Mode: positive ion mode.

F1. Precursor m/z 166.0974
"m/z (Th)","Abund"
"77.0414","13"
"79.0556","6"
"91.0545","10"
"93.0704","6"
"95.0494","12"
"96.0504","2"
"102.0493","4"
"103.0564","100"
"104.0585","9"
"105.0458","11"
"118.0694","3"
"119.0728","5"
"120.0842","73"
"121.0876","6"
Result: Best ion formula, uncertain: C8H12N3O+. A better scan would help confirm this. Some main peaks are unassigned, so the spectrum may be mixed. tR 0.6 min.

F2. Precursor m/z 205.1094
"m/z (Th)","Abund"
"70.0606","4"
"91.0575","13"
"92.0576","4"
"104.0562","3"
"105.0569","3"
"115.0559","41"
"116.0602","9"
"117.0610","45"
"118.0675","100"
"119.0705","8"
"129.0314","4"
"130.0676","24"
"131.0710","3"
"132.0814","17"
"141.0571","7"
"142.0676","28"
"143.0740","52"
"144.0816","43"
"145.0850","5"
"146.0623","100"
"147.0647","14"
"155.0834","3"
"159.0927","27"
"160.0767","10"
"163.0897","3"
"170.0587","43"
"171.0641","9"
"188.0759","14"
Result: Probably not a sample metabolite as such: calcium adduct ion, CaC6H19N3O2+. (p = 0.71). tR 1.7 min.

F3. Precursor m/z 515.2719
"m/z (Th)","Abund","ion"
"70.0676","14",""
"115.0533","6","C9H7+"
"127.0890","19",""
"140.0896","7",""
"141.1023","9","C7H13N2O+"
"148.0630","7",""
"155.0821","25","C7H11N2O2+"
"156.0770","9","C6H10N3O2+"
"169.0979","23","C8H13N2O2+"
"172.1076","6","C7H14N3O2+"
"173.0873","9",""
"186.1284","29","C13H16N+"
"187.1229","8","C12H15N2+"
"205.0842","25",""
"207.1061","6","C9H19O3S+"
"214.1161","19","C9H16N3O3+"
"226.1068","7","C11H16NO4+"
"231.1180","6",""
"244.1292","8","C10H18N3O4+"
"245.1422","8",""
"249.1805","6","C11H25N2O4+"
"253.1198","6",""
"287.1171","6",""
"301.1408","6","C18H21O4+"
"302.1348","100","C16H20N3OS+"
"303.1291","9","C15H19N4OS+"
"304.1370","15",""
"359.1286","8","C20H23O4S+"
Result: Best ion formula, uncertain: C27H39N4O4S+. A better scan would help confirm this. (p = 0.70). tR 1.8 min.
Structure candidates for C27H38N4O4S [M+H]+, most likely first: Cc1ncsc1-c1ccc(CNC(=O)C2CCCN2C(=O)C(NC(=O)OC(C)(C)C)C(C)(C)C)cc1: 0.24; other: 0.76

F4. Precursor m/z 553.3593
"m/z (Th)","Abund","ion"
"70.0678","6",""
"86.0914","5",""
"98.0598","6","C5H8NO+"
"110.0568","6",""
"134.0386","5",""
"155.1232","7",""
"183.1604","8","C9H19N4+"
"198.1251","5",""
"199.1042","8","C4H15N4O5+"
"200.1366","6",""
"211.1385","10","C6H19N4O4+"
"228.1340","10","C10H18N3O3+"
"229.1540","83","C11H21N2O3+"
"230.1536","8","C15H20NO+"
"288.9999","5",""
"309.1465","6","C15H21N2O5+"
"325.1806","8",""
"326.2074","100","C16H28N3O4+"
"327.2139","19",""
"330.1920","5","C16H28NO6+"
"342.1516","5","C16H24NO7+"
"348.1503","6",""
"366.1227","6",""
"368.1477","5","C16H22N3O7+"
"373.6962","6",""
"439.1991","5",""
"493.1914","7",""
"498.7049","5",""
Result: Best ion formula, uncertain: C28H49N4O7+. (p = 0.57). tR 2.7 min.
Structure candidates for C28H48N4O7 [M+H]+, most likely first: CCCCCC(NC(=O)C(C)C(C)O)C(=O)N1CCCC1C(=O)N1CCCC1C(=O)NC(CCCC)C(=O)O: 0.19; other: 0.81

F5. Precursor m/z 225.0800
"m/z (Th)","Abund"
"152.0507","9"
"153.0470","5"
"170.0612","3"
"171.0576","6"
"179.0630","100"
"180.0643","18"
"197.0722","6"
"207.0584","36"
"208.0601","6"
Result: Best ion formula, uncertain: C12H9N4O+. Some main peaks are unassigned, so the spectrum may be mixed. tR 3.4 min.

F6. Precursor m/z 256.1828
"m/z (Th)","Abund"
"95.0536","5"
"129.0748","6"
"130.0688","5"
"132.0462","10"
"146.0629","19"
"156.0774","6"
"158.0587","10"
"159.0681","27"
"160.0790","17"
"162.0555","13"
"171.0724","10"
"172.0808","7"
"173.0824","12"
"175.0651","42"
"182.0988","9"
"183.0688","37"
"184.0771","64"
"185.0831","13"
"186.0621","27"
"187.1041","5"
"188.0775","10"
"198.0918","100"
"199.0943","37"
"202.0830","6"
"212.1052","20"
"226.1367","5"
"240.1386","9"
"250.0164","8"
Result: Probably not a sample metabolite as such: calcium adduct ion, CaC12H28N2O+. (p = 0.71). tR 3.9 min.

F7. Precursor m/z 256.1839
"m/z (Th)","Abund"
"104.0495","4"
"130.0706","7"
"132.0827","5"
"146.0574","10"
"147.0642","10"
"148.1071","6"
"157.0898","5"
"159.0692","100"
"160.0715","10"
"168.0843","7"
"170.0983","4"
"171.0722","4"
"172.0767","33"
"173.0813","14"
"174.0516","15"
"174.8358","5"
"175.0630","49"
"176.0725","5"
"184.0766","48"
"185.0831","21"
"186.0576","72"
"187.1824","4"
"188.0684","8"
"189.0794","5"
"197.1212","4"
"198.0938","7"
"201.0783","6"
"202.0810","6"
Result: Probably not a sample metabolite as such: calcium adduct ion, CaC12H28N2O+. A better scan would help confirm this. (p = 0.78). tR 4.2 min.

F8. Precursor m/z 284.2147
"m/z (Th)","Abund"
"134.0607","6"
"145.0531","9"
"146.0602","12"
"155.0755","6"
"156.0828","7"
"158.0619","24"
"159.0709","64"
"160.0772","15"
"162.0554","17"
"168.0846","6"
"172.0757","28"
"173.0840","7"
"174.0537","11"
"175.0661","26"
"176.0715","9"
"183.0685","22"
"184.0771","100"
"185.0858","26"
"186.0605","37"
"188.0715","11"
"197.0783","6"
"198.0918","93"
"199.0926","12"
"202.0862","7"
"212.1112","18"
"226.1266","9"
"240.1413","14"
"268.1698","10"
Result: Probably not a sample metabolite as such: calcium adduct ion, CaC14H32N2O+. (p = 0.91). tR 4.4 min.

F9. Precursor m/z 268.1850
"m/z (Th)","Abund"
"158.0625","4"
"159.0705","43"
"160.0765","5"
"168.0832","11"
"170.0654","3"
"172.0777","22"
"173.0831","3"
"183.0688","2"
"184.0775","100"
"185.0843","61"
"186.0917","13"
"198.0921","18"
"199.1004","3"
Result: Probably not a sample metabolite as such: calcium adduct ion, CaC13H28N2O+. (p = 0.77). tR 4.4 min.

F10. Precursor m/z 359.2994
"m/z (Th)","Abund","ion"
"69.0685","8","C5H9+"
"71.0852","6","C5H11+"
"73.0655","6","C4H9O+"
"79.0563","15",""
"81.0707","15","C6H9+"
"83.0845","5","C6H11+"
"91.0577","14",""
"93.0730","10",""
"95.0849","12","C7H11+"
"97.0638","6","C6H9O+"
"98.0662","7",""
"107.0900","14",""
"109.1049","12",""
"111.0880","10",""
"113.0999","6",""
"135.1205","54",""
"136.1260","9",""
"153.1290","100","C10H17O+"
"154.1270","18",""
"171.1395","32","C10H19O2+"
"172.1415","4",""
"189.1502","7",""
"229.1559","6",""
"283.1465","6",""
"342.2415","5",""
Result: Best ion formula, uncertain: C24H39O2+. (p = 0.66). tR 5.3 min.

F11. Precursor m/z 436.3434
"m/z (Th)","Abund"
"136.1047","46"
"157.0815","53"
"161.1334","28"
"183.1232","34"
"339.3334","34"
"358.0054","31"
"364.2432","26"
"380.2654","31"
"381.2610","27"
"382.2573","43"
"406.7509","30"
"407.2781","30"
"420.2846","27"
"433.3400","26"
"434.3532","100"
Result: Best ion formula, uncertain: C26H46NO4+. This ion alone may not settle the call. tR 7.3 min.

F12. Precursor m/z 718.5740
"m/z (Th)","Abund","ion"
"81.0691","12","C6H9+"
"85.1006","16","C6H13+"
"95.0833","12",""
"151.1555","8",""
"205.0656","10",""
"237.2235","8","C16H29O+"
"239.2367","10","C16H31O+"
"247.2478","5",""
"265.2549","8","C18H33O+"
"282.2881","7",""
"313.2804","9",""
"314.2886","10",""
"339.2988","6",""
"421.1325","6",""
"551.3515","7",""
"575.5059","11","C37H67O4+"
"576.5192","15",""
"577.2560","6",""
"577.5220","100","C37H69O4+"
"578.5226","57","C33H73NO4P+"
"579.5400","17","C37H71O4+"
"607.3863","7",""
Result: Best ion formula, uncertain: C40H81NO7P+. A better scan would help confirm this. (p = 0.76). tR 8.6 min.

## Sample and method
Organism: Pseudomonas aeruginosa
Instrument: microTOF LC
Preparation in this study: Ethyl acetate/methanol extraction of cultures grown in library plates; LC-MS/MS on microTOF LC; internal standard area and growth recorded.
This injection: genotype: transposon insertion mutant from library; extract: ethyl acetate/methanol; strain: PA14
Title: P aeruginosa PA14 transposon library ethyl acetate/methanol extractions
Tags: proteomics
MassIVE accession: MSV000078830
